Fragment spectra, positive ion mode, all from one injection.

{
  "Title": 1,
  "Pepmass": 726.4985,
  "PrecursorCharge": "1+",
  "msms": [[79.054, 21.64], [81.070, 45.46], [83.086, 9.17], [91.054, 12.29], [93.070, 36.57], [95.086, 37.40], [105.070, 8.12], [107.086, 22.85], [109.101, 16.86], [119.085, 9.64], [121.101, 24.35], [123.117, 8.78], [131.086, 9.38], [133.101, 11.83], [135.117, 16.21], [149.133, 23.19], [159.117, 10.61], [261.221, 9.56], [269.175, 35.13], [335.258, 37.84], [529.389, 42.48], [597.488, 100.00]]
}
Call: Best ion formula, uncertain: C34H73NNaO13+. Another ion of the same compound would help confirm this. Confidence 0.56. Elutes at 334 s.
Peaks:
  335.258 = C21H35O3+
  269.175 = C15H25O4+
  261.221 = C18H29O+
  159.117 = C12H15+
  149.133 = C11H17+
  135.117 = C10H15+
  133.101 = C10H13+
  131.086 = C10H11+
  123.117 = C9H15+
  121.101 = C9H13+
  119.085 = C9H11+
  109.101 = C8H13+
  107.086 = C8H11+
  105.070 = C8H9+
  95.086 = C7H11+
  93.070 = C7H9+
  91.054 = C7H7+
  83.086 = C6H11+
  81.070 = C6H9+
  79.054 = C6H7+

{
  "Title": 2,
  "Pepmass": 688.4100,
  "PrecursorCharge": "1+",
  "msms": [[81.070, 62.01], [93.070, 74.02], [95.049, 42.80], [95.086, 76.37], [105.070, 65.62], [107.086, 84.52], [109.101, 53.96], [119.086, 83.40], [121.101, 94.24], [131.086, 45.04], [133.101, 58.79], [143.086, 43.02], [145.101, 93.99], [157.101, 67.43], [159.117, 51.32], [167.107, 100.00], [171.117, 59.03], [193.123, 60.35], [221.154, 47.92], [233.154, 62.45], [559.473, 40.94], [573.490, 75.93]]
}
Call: Low-mass fragments fit 171.117 C13H15+, 159.117 C12H15+, 157.101 C12H13+, 145.101 C11H13+, 143.086 C11H11+, 133.101 C10H13+, 131.086 C10H11+, 121.101 C9H13+, 119.086 C9H11+, 109.101 C8H13+, 107.086 C8H11+, 105.070 C8H9+, 95.086 C7H11+, 95.049 C6H7O+, 93.070 C7H9+, 81.070 C6H9+. Formula: undetermined. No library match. Elutes at 335 s.

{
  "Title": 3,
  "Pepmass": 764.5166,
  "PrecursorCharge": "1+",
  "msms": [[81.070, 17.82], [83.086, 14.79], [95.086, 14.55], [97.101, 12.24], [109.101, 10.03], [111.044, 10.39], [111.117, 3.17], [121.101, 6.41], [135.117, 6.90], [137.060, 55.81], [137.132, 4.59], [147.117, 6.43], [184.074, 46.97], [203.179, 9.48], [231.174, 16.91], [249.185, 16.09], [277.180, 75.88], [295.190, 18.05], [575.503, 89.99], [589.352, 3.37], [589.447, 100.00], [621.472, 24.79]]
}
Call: Low-mass fragments fit 147.117 C11H15+, 135.117 C10H15+, 121.101 C9H13+, 111.044 C6H7O2+, 109.101 C8H13+, 97.101 C7H13+, 95.086 C7H11+, 83.086 C6H11+, 81.070 C6H9+. Formula: undetermined. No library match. Elutes at 335 s.

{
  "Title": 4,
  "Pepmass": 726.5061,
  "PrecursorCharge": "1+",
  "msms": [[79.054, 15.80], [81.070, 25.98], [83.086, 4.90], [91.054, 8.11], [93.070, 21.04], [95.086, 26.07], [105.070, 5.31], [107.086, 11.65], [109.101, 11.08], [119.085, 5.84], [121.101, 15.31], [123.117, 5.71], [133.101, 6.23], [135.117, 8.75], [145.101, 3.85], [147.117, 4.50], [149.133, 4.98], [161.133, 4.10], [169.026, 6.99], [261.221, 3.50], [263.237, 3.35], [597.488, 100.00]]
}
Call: Tentatively CCC=CCC=CCC=CCCCCCCCC(=O)OC(COC(=O)CCCCCCCC=CCC=CCCCCC)COP(=O)(O)OC or a related isomer (C40H69O8P, [M+NH4]+). Confidence 0.66. Elutes at 336 s.
Chance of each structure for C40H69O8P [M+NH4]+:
  CCC=CCC=CCC=CCCCCCCCC(=O)OC(COC(=O)CCCCCCCC=CCC=CCCCCC)COP(=O)(O)OC (66%)
  CCC=CCC=CCC=CCCCCCCCCCC(=O)OC(COC(=O)CCCCCCCC=CCC=CCCC)COP(=O)(O)OC (4%)
  none of these (30%)
Peaks:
  169.026 = C4H10O5P+
  161.133 = C12H17+
  149.133 = C11H17+
  147.117 = C11H15+
  135.117 = C10H15+
  133.101 = C10H13+
  123.117 = C9H15+
  121.101 = C9H13+
  119.085 = C9H11+
  109.101 = C8H13+
  107.086 = C8H11+
  105.070 = C8H9+
  95.086 = C7H11+
  93.070 = C7H9+
  91.054 = C7H7+
  83.086 = C6H11+
  81.070 = C6H9+
  79.054 = C6H7+

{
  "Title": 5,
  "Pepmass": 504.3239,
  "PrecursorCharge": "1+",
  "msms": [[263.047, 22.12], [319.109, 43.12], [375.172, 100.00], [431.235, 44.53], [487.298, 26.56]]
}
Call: Tentatively CC(C)(C)c1cc2c(c(C(C)(C)C)c1)OP(=O)(O)Oc1c(cc(C(C)(C)C)cc1C(C)(C)C)C2 (C29H43O4P, [M+NH4]+). Confidence 0.63. Elutes at 336 s.
Chance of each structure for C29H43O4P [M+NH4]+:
  CC(C)(C)c1cc2c(c(C(C)(C)C)c1)OP(=O)(O)Oc1c(cc(C(C)(C)C)cc1C(C)(C)C)C2 (63%)
  none of these (37%)
Peaks:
  487.298 = C29H44O4P+
  431.235 = C25H36O4P+
  375.172 = C21H28O4P+
  319.109 = C17H20O4P+
  263.047 = C13H12O4P+

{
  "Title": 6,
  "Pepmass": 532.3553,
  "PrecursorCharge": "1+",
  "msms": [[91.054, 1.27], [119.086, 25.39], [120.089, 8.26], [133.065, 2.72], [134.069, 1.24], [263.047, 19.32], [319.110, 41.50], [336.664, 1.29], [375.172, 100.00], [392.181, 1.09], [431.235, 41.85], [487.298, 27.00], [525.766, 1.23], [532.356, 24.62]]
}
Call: Precursor loses C2H7N to 487.298. Low-mass fragments fit 119.086 C9H11+. Formula: undetermined. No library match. Elutes at 337 s.

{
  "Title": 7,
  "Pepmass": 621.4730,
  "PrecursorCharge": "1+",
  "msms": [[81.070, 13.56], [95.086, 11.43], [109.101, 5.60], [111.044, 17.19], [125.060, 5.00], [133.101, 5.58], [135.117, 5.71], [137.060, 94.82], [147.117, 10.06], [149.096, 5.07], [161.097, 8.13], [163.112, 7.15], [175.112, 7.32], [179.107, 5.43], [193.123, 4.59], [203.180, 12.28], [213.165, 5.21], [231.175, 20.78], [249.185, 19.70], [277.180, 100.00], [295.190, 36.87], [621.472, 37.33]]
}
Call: Best ion formula, uncertain: C37H65O7+. Confidence 0.64. Elutes at 337 s.
Peaks:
  621.472 = precursor
  295.190 = C17H27O4+
  277.180 = C17H25O3+
  249.185 = C16H25O2+
  231.175 = C16H23O+
  203.180 = C15H23+
  193.123 = C12H17O2+
  179.107 = C11H15O2+
  175.112 = C12H15O+
  163.112 = C11H15O+
  161.097 = C11H13O+
  149.096 = C10H13O+
  147.117 = C11H15+
  137.060 = C8H9O2+
  135.117 = C10H15+
  133.101 = C10H13+
  125.060 = C7H9O2+
  111.044 = C6H7O2+
  109.101 = C8H13+
  95.086 = C7H11+
  81.070 = C6H9+

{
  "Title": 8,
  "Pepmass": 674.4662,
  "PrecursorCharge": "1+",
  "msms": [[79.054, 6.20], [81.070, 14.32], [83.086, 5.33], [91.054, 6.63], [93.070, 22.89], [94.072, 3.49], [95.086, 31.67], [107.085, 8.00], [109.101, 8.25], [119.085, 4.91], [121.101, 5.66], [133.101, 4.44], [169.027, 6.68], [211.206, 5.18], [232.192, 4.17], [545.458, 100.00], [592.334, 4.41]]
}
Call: Tentatively CC(C)(C)c1cc(CCC(=O)OCC(CO)(CO)COC(=O)CCc2cc(C(C)(C)C)c(O)c(C(C)(C)C)c2)cc(C(C)(C)C)c1O (C39H60O8, [M+NH4]+). This scan alone may not settle the call. Confidence 0.53. Elutes at 337 s.
Chance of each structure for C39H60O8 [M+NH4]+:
  CC(C)(C)c1cc(CCC(=O)OCC(CO)(CO)COC(=O)CCc2cc(C(C)(C)C)c(O)c(C(C)(C)C)c2)cc(C(C)(C)C)c1O (53%)
  none of these (47%)
Peaks:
  545.458 = C35H61O4+
  211.206 = C14H27O+
  133.101 = C10H13+
  121.101 = C9H13+
  119.085 = C9H11+
  109.101 = C8H13+
  107.085 = C8H11+
  95.086 = C7H11+
  93.070 = C7H9+
  91.054 = C7H7+
  83.086 = C6H11+
  81.070 = C6H9+
  79.054 = C6H7+

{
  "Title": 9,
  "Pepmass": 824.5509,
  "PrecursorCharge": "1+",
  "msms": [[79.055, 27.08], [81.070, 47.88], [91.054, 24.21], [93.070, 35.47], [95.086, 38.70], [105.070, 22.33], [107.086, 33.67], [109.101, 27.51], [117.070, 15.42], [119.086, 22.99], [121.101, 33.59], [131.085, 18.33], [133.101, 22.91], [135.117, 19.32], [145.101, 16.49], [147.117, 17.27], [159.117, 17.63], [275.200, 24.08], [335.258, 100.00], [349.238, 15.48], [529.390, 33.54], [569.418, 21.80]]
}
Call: Low-mass fragments fit 159.117 C12H15+, 147.117 C11H15+, 145.101 C11H13+, 135.117 C10H15+, 133.101 C10H13+, 131.085 C10H11+, 121.101 C9H13+, 119.086 C9H11+, 117.070 C9H9+, 109.101 C8H13+, 107.086 C8H11+, 105.070 C8H9+, 95.086 C7H11+, 93.070 C7H9+, 91.054 C7H7+, 81.070 C6H9+, 79.055 C6H7+. Often a marker: 91.054 (benzyl or tropylium); isomers are possible. Formula: undetermined. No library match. Elutes at 338 s.

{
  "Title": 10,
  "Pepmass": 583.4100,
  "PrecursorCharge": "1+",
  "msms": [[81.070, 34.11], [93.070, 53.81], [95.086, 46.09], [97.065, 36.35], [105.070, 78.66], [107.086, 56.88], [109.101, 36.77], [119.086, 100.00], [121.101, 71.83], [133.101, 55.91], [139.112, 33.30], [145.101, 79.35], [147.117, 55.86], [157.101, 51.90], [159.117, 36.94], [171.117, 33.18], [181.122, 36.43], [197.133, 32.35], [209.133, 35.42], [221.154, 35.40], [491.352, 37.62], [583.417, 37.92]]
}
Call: Low-mass fragments fit 171.117 C13H15+, 159.117 C12H15+, 157.101 C12H13+, 147.117 C11H15+, 145.101 C11H13+, 139.112 C9H15O+, 133.101 C10H13+, 121.101 C9H13+, 119.086 C9H11+, 109.101 C8H13+, 107.086 C8H11+, 105.070 C8H9+, 97.065 C6H9O+, 95.086 C7H11+, 93.070 C7H9+, 81.070 C6H9+. Tentative formulas, best first: C35H55N2O5+, score 0.12. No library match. Elutes at 340 s.

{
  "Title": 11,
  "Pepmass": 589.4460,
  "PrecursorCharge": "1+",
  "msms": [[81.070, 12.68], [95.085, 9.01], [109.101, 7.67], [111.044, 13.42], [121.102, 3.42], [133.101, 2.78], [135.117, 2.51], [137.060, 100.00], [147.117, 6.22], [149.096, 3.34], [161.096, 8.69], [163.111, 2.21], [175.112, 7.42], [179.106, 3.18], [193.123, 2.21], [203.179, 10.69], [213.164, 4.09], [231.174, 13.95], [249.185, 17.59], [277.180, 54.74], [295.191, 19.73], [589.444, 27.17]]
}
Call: Tentative formulas, best first: C36H61O6+, score 0.80. Assuming C36H61O6+: peaks explained: 295.191 C17H27O4+, 277.180 C17H25O3+, 249.185 C16H25O2+, 231.174 C16H23O+, 213.164 C16H21+, 203.179 C15H23+, 175.112 C12H15O+, 161.096 C11H13O+, 147.117 C11H15+, 137.060 C8H9O2+, 111.044 C6H7O2+, 109.101 C8H13+, 95.085 C7H11+, 81.070 C6H9+. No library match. Elutes at 340 s.

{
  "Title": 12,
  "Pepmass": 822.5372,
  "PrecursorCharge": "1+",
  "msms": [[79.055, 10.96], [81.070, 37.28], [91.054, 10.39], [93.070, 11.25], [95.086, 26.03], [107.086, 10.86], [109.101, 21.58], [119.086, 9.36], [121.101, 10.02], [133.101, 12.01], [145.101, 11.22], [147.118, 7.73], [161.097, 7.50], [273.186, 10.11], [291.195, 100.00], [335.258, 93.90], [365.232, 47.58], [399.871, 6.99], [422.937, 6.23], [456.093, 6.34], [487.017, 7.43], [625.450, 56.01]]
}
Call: Best ion formula, uncertain: C45H76NO12+. Confidence 0.78. Elutes at 341 s.
Peaks:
  625.450 = C42H59NO3+•
  365.232 = C21H33O5+
  335.258 = C21H35O3+
  291.195 = C18H27O3+
  273.186 = C18H25O2+
  161.097 = C11H13O+
  145.101 = C11H13+
  133.101 = C10H13+
  121.101 = C9H13+
  119.086 = C9H11+
  109.101 = C8H13+
  107.086 = C8H11+
  95.086 = C7H11+
  93.070 = C7H9+
  91.054 = C7H7+
  81.070 = C6H9+
  79.055 = C6H7+

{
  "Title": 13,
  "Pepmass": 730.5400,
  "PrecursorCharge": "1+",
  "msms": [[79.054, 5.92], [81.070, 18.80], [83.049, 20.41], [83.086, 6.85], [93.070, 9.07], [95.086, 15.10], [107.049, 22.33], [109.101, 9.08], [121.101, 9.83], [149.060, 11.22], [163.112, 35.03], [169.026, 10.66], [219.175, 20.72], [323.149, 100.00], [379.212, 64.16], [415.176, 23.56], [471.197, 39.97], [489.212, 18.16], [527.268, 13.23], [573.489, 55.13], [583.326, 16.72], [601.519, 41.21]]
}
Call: Best ion formula, uncertain: C40H77NO8P+. This scan alone may not settle the call. Elutes at 342 s.

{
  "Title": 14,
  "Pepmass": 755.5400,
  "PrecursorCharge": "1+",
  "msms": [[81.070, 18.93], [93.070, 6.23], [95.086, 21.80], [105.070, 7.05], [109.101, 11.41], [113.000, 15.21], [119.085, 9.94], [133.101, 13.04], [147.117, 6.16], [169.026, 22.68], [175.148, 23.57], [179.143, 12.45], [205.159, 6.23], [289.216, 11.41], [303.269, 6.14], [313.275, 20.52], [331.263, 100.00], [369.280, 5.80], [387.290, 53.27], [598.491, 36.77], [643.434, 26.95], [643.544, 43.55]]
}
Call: Low-mass fragments fit 147.117 C11H15+, 133.101 C10H13+, 119.085 C9H11+, 109.101 C8H13+, 105.070 C8H9+, 95.086 C7H11+, 93.070 C7H9+, 81.070 C6H9+. Formula: undetermined. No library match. Elutes at 345 s.

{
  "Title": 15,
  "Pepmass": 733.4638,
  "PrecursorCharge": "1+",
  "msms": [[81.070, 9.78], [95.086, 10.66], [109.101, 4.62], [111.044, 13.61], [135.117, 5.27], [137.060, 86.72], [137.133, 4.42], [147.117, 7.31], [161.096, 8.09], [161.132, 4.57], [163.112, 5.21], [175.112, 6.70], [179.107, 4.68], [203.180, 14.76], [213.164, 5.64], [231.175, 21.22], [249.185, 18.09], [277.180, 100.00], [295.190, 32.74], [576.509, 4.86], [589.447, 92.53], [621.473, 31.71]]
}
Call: Low-mass fragments fit 163.112 C11H15O+, 147.117 C11H15+, 135.117 C10H15+, 111.044 C6H7O2+, 95.086 C7H11+, 81.070 C6H9+. Tentative formulas, best first: C40H65N2O10+, score 0.30. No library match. Elutes at 345 s.

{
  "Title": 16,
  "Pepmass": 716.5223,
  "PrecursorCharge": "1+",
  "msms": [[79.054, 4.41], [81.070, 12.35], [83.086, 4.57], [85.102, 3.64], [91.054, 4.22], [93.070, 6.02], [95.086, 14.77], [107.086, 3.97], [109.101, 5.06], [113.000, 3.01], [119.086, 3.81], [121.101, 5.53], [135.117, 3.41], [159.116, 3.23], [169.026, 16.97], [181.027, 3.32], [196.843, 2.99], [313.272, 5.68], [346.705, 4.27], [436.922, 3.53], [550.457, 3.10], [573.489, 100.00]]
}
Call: C39H75NO8P+; most likely C39H71O8P as [M+NH4]+. No structure assigned. Confidence 0.98. Elutes at 346 s.
Chance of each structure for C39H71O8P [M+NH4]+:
  CCC=CCC=CCC=CCCCCCCCC(=O)OC(COC(=O)CCCCCCCCCCCCCCC)COP(=O)(O)OCC (30%)
  CCC=CCC=CCC=CCCCCCCCCCC(=O)OC(COC(=O)CCCCCCCCCCCCC)COP(=O)(O)OCC (5%)
  CCC=CCC=CCC=CCCCCCCCC(=O)OCC(COP(=O)(O)OCC)OC(=O)CCCCCCCCCCCCCCC (in silico) (4%)
  none of these (61%)
Peaks:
  573.489 = C37H65O4+
  169.026 = C4H10O5P+
  121.101 = C9H13+
  109.101 = C8H13+
  95.086 = C7H11+
  93.070 = C7H9+
  91.054 = C7H7+
  83.086 = C6H11+
  81.070 = C6H9+
  79.054 = C6H7+

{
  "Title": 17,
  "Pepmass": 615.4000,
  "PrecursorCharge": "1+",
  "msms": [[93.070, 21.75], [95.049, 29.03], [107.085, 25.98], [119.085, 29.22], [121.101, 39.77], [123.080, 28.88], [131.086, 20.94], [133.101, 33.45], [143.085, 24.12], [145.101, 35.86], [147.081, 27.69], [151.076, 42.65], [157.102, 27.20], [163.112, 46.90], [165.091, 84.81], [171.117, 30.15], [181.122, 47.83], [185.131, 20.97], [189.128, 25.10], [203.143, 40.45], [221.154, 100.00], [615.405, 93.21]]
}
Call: Low-mass fragments fit 171.117 C13H15+, 163.112 C11H15O+, 157.102 C12H13+, 145.101 C11H13+, 143.085 C11H11+, 133.101 C10H13+, 131.086 C10H11+, 123.080 C8H11O+, 121.101 C9H13+, 119.085 C9H11+, 107.085 C8H11+, 95.049 C6H7O+, 93.070 C7H9+. Tentative formulas, best first: C31H61NaO8P+, score 0.37; C35H55N2O7+, score 0.16. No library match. Elutes at 347 s.

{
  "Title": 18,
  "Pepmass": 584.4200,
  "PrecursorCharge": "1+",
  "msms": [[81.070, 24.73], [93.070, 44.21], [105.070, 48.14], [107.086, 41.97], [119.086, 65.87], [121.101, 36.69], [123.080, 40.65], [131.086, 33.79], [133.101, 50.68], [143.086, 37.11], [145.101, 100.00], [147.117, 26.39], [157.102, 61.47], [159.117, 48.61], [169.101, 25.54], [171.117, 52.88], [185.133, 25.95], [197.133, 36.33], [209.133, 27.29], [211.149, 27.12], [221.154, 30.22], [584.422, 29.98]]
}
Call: Low-mass fragments fit 171.117 C13H15+, 169.101 C13H13+, 159.117 C12H15+, 157.102 C12H13+, 147.117 C11H15+, 145.101 C11H13+, 143.086 C11H11+, 133.101 C10H13+, 131.086 C10H11+, 123.080 C8H11O+, 121.101 C9H13+, 119.086 C9H11+, 107.086 C8H11+, 105.070 C8H9+, 93.070 C7H9+, 81.070 C6H9+. Formula: undetermined. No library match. Elutes at 348 s.

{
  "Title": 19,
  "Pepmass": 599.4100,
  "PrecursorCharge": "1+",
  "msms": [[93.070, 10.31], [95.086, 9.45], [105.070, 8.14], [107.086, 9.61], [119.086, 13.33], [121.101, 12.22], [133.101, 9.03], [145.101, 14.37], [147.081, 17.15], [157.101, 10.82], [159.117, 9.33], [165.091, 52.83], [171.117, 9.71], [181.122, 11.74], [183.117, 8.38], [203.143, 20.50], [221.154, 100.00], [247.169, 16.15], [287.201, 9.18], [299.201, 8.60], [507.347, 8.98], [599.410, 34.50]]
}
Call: Best ion formula, uncertain: C40H55O4+. Confidence 0.81. Elutes at 349 s.
Peaks:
  599.410 = precursor
  507.347 = C33H47O4+
  299.201 = C20H27O2+
  287.201 = C19H27O2+
  247.169 = C16H23O2+
  221.154 = C14H21O2+
  203.143 = C14H19O+
  183.117 = C14H15+
  181.122 = C11H17O2+
  171.117 = C13H15+
  165.091 = C10H13O2+
  159.117 = C12H15+
  157.101 = C12H13+
  147.081 = C10H11O+
  145.101 = C11H13+
  133.101 = C10H13+
  121.101 = C9H13+
  119.086 = C9H11+
  107.086 = C8H11+
  105.070 = C8H9+
  95.086 = C7H11+
  93.070 = C7H9+

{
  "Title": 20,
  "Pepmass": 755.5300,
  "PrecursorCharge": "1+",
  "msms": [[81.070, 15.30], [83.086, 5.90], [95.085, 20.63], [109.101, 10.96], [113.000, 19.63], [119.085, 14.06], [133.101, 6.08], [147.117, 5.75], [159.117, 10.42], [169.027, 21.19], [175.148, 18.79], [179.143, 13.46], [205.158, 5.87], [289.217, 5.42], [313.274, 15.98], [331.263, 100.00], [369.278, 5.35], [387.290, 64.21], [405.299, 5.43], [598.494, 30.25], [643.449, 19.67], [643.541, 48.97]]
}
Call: Low-mass fragments fit 159.117 C12H15+, 147.117 C11H15+, 133.101 C10H13+, 119.085 C9H11+, 109.101 C8H13+, 95.085 C7H11+, 83.086 C6H11+, 81.070 C6H9+. Formula: undetermined. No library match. Elutes at 350 s.

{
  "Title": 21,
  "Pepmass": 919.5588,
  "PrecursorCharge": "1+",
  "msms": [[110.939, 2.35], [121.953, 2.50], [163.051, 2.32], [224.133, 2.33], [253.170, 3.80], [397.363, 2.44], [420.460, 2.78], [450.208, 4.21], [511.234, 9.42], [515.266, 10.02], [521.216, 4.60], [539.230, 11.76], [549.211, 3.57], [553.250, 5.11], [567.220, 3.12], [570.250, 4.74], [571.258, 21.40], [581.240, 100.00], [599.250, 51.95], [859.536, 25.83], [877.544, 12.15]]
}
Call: Best ion formula, uncertain: C55H75N4O8+. Confidence 0.63. Elutes at 351 s.
Peaks:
  877.544 = C53H73N4O7+
  859.536 = C53H71N4O6+
  599.250 = C33H35N4O7+
  581.240 = C33H33N4O6+
  570.250 = C34H36NO7+
  539.230 = C31H31N4O5+
  521.216 = C30H33O8+
  450.208 = C30H28NO3+

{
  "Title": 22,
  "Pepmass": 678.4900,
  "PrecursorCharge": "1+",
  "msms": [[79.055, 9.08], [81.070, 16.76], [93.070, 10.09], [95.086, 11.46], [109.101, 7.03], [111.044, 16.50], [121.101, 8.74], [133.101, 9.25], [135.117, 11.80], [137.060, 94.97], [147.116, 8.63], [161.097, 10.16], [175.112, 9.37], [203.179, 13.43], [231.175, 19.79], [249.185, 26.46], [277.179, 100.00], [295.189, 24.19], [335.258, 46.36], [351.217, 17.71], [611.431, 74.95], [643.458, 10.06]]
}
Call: Best ion formula, uncertain: C37H69NNaO8+. Another ion of the same compound would help confirm this. Confidence 0.74. Elutes at 353 s.
Peaks:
  351.217 = C20H31O5+
  335.258 = C21H35O3+
  295.189 = C15H28NaO4+
  277.179 = C17H25O3+
  249.185 = C16H25O2+
  231.175 = C16H23O+
  203.179 = C15H23+
  175.112 = C12H15O+
  161.097 = C11H13O+
  147.116 = C11H15+
  137.060 = C8H9O2+
  135.117 = C10H15+
  133.101 = C10H13+
  121.101 = C9H13+
  111.044 = C6H7O2+
  109.101 = C8H13+
  95.086 = C7H11+
  93.070 = C7H9+
  81.070 = C6H9+
  79.055 = C6H7+

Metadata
Sample origin: Cucumis melo
Mass spectrometer: q-exactive
Time: 45 days plant
Material: leaf
Treatment: untreated seeds (control)
Study: Bacterized plants 2 - control and 3610
